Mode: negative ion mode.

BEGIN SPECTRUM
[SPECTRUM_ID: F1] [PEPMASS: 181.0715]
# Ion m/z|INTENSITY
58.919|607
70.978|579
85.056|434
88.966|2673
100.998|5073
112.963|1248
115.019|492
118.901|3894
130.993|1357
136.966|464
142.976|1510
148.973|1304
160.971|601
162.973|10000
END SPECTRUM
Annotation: Ion formula probably C6H13O6-. A better scan would help confirm this. Much of the strong signal is not assigned to this ion. The spectrum may be mixed. Retention 485 s. Energy setting: 35.

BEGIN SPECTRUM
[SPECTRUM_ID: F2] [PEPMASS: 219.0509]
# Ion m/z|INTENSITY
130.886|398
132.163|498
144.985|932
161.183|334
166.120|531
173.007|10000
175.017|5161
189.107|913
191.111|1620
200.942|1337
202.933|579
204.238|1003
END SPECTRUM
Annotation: Ion formula probably C8H11O7-. A better scan would help confirm this. Much of the strong signal is not assigned to this ion. The spectrum may be mixed. Retention 485 s. Energy setting: 35.

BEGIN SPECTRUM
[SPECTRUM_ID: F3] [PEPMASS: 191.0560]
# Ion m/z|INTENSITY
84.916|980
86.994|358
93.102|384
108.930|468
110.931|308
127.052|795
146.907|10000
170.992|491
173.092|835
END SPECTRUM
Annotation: Ion formula probably C7H11O6-. Much of the strong signal is not assigned to this ion. Retention 490 s. Energy setting: 35.

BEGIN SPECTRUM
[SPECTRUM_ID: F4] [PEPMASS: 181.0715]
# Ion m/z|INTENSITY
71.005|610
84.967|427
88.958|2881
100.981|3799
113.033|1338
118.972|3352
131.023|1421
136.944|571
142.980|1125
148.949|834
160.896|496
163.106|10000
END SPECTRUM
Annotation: Ion formula probably C6H13O6-. A better scan would help confirm this. Much of the strong signal is not assigned to this ion. Retention 492 s. Energy setting: 35.

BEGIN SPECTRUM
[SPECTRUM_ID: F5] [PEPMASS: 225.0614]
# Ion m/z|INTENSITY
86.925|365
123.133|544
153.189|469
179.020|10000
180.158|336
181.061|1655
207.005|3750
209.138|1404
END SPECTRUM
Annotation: Ion formula probably C7H13O8-. A better scan would help confirm this. Retention 502 s. Energy setting: 35.
Peak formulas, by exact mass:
- 179.020 C5H7O7- (loss of C2H6O)

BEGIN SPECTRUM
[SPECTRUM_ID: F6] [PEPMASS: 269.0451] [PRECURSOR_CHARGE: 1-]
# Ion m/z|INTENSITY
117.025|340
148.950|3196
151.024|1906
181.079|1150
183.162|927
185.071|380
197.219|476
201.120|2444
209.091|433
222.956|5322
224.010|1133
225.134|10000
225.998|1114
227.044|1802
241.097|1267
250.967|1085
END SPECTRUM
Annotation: Ion formula probably C15H9O5-. A better scan would help confirm this. Much of the strong signal is not assigned to this ion. Retention 505 s. Energy setting: 35.

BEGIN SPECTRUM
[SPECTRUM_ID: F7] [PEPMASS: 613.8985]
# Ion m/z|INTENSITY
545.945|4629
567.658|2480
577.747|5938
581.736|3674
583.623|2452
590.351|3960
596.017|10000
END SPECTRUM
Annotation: Likely inorganic or metal-containing ion. The spectrum may be mixed. Retention 506 s. Energy setting: 35.

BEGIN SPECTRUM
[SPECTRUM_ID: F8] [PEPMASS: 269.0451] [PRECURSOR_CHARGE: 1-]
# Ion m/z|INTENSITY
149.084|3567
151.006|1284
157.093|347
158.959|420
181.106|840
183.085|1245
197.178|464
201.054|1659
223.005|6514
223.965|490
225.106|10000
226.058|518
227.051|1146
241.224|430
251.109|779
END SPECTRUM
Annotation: Ion formula probably C15H9O5-. A better scan would help confirm this. Much of the strong signal is not assigned to this ion. Retention 509 s. Energy setting: 35.

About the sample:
Listed for the study as a whole: Petroselinum crispum, blank sample
Mass spectrometer: LTQ-FT (Thermo Fisher Scientific)
Run details: treatment: greenhouse grown; tissue: shoot; cultivar: Paramount
Data set: LC-MS analysis of parsley
